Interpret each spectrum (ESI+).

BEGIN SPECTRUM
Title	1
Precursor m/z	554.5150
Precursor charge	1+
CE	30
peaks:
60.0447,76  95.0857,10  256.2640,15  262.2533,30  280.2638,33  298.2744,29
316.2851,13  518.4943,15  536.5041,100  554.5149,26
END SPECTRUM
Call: A weak lead: Cer 34:1;O3, C34H67NO4, [M+H]+. Estimated probability 0.65. Retention time: 61 s.
Assigned peaks: 554.5149 C34H68NO4+ precursor | 536.5041 C34H66NO3+ | 518.4943 C34H64NO2+ | 316.2851 C18H38NO3+ | 298.2744 C18H36NO2+ | 280.2638 C18H34NO+ | 262.2533 C18H32N+ | 256.2640 C16H34NO+ | 95.0857 C7H11+ | 60.0447 C2H6NO+

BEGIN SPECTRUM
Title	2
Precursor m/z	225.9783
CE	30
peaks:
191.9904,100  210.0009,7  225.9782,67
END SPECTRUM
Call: Neutral losses: H2S to 191.9904. Formula candidates: C6H5NNaO5S+ (score 0.20, explains 44%). Retention time: 61 s.

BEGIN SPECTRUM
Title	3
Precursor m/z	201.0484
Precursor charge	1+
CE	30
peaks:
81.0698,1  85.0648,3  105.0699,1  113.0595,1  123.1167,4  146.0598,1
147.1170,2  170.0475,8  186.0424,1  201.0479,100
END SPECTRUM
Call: No confident match or formula. Retention time: 62 s.

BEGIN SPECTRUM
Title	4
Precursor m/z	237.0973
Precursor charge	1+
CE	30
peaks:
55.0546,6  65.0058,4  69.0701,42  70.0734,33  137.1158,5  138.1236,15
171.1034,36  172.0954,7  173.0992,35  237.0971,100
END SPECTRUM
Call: Low-mass fragments fit 69.0701 C5H9+, 55.0546 C4H7+. Retention time: 62 s.

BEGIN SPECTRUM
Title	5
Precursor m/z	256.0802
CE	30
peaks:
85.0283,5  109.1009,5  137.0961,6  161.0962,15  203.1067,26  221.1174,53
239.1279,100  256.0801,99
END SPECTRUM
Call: Composition C10H19NNaOS2+; not identified further. This ion alone may not settle the call. Much of the strong signal is not assigned to this ion. The spectrum may be mixed. Retention time: 62 s.

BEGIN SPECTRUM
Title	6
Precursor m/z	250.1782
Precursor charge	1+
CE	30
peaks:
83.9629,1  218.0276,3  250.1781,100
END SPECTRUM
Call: Composition C13H25NNaO2+; not identified further. This ion alone may not settle the call. Retention time: 63 s.

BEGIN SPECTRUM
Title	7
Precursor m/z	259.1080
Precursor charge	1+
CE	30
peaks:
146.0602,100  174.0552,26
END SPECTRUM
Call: [M+H]+ of C14H14N2O3; best candidate, uncertain: 4-(quinoline-2-carbonylamino)butanoic acid, O=C(O)CCCNC(=O)c1ccc2ccccc2n1. Estimated probability 0.51. Retention time: 63 s.
Assigned peaks: 174.0552 C10H8NO2+ | 146.0602 C9H8NO+
Chance of each structure for C14H14N2O3 [M+H]+: 4-(quinoline-2-carbonylamino)butanoic acid, O=C(O)CCCNC(=O)c1ccc2ccccc2n1: 0.51 | none of these: 0.49

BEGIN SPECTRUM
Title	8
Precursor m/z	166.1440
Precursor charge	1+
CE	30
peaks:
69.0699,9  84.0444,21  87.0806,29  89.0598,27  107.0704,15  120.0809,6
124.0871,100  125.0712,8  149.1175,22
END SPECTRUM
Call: Composition C7H20NO3+; not identified further. Retention time: 63 s.

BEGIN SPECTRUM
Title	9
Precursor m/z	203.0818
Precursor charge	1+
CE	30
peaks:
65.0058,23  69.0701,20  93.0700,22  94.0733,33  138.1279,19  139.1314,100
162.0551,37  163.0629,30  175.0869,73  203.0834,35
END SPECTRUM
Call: Ion formula probably C11H11N2O2+. Retention time: 64 s.

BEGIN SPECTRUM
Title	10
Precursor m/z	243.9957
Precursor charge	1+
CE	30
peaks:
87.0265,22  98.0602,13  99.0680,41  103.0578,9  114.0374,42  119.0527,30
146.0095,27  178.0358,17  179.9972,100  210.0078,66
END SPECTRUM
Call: Neutral losses: H2S to 210.0078. Retention time: 64 s.

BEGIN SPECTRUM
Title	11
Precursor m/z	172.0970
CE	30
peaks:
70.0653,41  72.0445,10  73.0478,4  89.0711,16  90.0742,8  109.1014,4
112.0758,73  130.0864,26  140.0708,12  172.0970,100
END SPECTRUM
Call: Neutral losses: C2H2O to 130.0864, C2H4O2 to 112.0758. Low-mass fragments fit 140.0708 C7H10NO2+, 130.0864 C6H12NO2+, 112.0758 C6H10NO+, 109.1014 C8H13+, 72.0445 C3H6NO+, 70.0653 C4H8N+. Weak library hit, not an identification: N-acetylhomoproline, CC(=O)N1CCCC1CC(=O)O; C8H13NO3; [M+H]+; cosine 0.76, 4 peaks. The spectrum may be mixed. Retention time: 64 s.

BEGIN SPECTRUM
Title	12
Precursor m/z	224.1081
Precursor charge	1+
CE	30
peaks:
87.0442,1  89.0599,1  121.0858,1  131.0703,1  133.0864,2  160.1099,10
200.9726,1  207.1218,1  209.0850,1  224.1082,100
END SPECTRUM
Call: [M+Na]+ of C10H19NOS; best candidate, uncertain: 9-methanesulfinylnonanenitrile, C[S+]([O-])CCCCCCCCC#N. Estimated probability 0.66. Retention time: 65 s.
Assigned peaks: 224.1082 C10H19NNaOS+ precursor | 160.1099 C9H15NNa+
Chance of each structure for C10H19NOS [M+Na]+: 9-methanesulfinylnonanenitrile, C[S+]([O-])CCCCCCCCC#N: 0.66 | none of these: 0.34

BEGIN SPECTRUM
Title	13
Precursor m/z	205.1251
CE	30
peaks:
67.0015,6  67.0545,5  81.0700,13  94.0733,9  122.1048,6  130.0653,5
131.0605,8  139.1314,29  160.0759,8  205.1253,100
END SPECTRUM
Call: No annotation. Retention time: 65 s.

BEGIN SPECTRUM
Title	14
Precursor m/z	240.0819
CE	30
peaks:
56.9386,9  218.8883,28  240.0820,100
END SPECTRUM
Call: Ion formula probably C10H19KNOS+. This ion alone may not settle the call. Retention time: 66 s.

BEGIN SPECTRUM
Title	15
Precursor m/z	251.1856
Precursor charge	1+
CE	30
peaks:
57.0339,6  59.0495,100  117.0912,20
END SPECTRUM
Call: [M+H]+ of C12H26O5; best candidate, uncertain: Tetrapropylene glycol, CC(O)COC(C)COC(C)COC(C)CO. Likely class: Organooxygen compounds. Estimated probability 0.54. Retention time: 66 s.
Assigned peaks: 117.0912 C6H13O2+ | 59.0495 C3H7O+ | 57.0339 C3H5O+
Chance of each structure for C12H26O5 [M+H]+: Tetrapropylene glycol, CC(O)COC(C)COC(C)COC(C)CO: 0.54 | CC(O)COCC(C)OC(C)COCC(C)O: 0.07 | 1-[2-[2-(2-hydroxypropoxy)propoxy]propoxy]propan-2-ol, CC(O)COCC(C)OCC(C)OCC(C)O: 0.06 | 3-[3-[3-(3-hydroxypropoxy)propoxy]propoxy]propan-1-ol, OCCCOCCCOCCCOCCCO: 0.04 | none of these: 0.29

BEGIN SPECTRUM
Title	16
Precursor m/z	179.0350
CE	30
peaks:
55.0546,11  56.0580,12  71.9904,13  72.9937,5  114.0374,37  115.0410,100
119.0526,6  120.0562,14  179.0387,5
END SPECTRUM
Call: Unassigned. The spectrum may be mixed. Retention time: 67 s.

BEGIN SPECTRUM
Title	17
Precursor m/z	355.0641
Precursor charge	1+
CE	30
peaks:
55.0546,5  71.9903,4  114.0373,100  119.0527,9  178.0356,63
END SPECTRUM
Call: The ion at 178.0356 would be the monomer if this is a proton-bound dimer. Formula candidates: C11H19N2O7S2+ (score 0.20, explains 100%). Retention time: 67 s.

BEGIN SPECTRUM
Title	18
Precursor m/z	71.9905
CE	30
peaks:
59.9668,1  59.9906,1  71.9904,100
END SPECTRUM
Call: Composition C2H2NS+; not identified further. May be an in-source fragment. Retention time: 67 s.

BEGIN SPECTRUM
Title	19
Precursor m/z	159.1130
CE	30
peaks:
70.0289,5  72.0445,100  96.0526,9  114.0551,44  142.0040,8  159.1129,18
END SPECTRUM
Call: [M+H]+ of C7H14N2O2; best candidate, uncertain: N,N-dimethylmorpholine-4-carboxamide, CN(C)C(=O)N1CCOCC1. Likely class: Oxazinanes. Estimated probability 0.62. Retention time: 68 s.
Assigned peaks: 159.1129 C7H15N2O2+ precursor | 114.0551 C5H8NO2+ | 72.0445 C3H6NO+ | 70.0289 C3H4NO+
Chance of each structure for C7H14N2O2 [M+H]+: N,N-dimethylmorpholine-4-carboxamide, CN(C)C(=O)N1CCOCC1: 0.62 | none of these: 0.38

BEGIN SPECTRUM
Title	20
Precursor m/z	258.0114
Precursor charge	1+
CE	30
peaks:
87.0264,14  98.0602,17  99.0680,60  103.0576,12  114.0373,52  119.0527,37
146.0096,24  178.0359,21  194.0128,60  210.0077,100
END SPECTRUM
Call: Neutral losses: CH4S to 210.0077. Retention time: 68 s.

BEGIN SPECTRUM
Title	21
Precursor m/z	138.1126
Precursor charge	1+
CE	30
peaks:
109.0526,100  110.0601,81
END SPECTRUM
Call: Composition C5H16NO3+; not identified further. This ion alone may not settle the call. Retention time: 71 s.

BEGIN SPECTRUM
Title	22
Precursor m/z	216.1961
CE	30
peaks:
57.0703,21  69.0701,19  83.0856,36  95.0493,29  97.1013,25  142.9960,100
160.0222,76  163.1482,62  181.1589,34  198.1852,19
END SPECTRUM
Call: Ion formula probably C12H26NO2+. Estimated probability 0.52. Retention time: 71 s.
Assigned peaks: 198.1852 C12H24NO+ | 181.1589 C12H21O+ | 163.1482 C12H19+ | 97.1013 C7H13+ | 95.0493 C6H7O+ | 83.0856 C6H11+ | 69.0701 C5H9+ | 57.0703 C4H9+

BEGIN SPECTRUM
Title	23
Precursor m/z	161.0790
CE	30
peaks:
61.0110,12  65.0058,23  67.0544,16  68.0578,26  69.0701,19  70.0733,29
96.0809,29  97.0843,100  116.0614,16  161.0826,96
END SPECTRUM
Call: Low-mass fragments fit 96.0809 C6H10N+. The spectrum may be mixed. Retention time: 71 s.

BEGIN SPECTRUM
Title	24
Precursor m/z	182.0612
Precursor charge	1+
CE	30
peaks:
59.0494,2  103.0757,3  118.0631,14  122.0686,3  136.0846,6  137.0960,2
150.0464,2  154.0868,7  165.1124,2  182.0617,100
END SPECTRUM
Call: [M+Na]+ of C7H13NOS; best candidate, uncertain: 6-methylsulfinylhexanenitrile, C[S+]([O-])CCCCCC#N. Retention time: 72 s.

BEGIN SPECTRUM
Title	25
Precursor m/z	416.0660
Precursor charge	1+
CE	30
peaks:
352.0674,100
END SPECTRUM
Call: C17H22NO5S3+; most likely C17H21NO5S3 as [M+H]+. No structure assigned. Likely class: Benzene and substituted derivatives. Estimated probability 0.84. Retention time: 72 s.
Assigned peaks: 352.0674 C16H18NO4S2+

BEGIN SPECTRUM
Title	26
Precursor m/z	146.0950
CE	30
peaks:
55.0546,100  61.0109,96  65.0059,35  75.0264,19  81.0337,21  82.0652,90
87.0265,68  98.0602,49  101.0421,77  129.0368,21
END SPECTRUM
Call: Low-mass fragments fit 82.0652 C5H8N+, 55.0546 C4H7+. The spectrum may be mixed. Retention time: 73 s.

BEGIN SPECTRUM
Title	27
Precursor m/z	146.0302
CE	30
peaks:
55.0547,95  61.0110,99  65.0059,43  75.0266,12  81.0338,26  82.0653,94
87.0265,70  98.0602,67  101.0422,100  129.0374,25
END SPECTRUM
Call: Unassigned. The spectrum may be mixed. Retention time: 74 s.

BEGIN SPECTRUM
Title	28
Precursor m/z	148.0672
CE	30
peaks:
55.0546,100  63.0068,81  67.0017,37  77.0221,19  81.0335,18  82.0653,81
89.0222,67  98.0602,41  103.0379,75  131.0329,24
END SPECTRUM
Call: No annotation. The spectrum may be mixed. Retention time: 74 s.

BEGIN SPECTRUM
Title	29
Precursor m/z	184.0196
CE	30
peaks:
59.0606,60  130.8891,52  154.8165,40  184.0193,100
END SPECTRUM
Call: Ion formula probably C4H11NO3PS+. This scan alone may not settle the call. Retention time: 74 s.

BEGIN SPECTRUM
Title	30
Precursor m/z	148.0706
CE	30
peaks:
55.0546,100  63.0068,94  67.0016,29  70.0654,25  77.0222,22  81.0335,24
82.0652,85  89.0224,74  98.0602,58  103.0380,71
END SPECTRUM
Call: Low-mass fragments fit 82.0652 C5H8N+, 70.0654 C4H8N+. The spectrum may be mixed. Retention time: 74 s.

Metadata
Species: Arabidopsis thaliana
Mass spectrometer: Thermo Q Exactive HF hybrid Orbitrap
Method: HILIC amide, positive mode
Material: plant tissue
Data set: Arabidopsis Nit1 knockout metabolomics
Repository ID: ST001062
